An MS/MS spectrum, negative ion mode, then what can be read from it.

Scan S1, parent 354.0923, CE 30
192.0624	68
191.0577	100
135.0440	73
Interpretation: The ion is C16H17O9-. What was isolated is the M+1 isotope of that ion. Elutes at 1.9 min.

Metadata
Source: Ipomoea batatas
Instrument: Shimadzu LCMS-9030
Preparation in this study: Leaves ground in liquid nitrogen, extracted with 80% ice-cold methanol, sonicated, centrifuged, filtered (0.22 µm). Reversed-phase C18 UHPLC, Shimadzu LCMS-9030 qTOF, negative mode.
Sample metadata: strain: Jane; extract: 80% methanol; material: leaves; method: reversed-phase C18, negative mode, Shimadzu LCMS-9030 qTOF; sample source: leaves Biological Replication
Project: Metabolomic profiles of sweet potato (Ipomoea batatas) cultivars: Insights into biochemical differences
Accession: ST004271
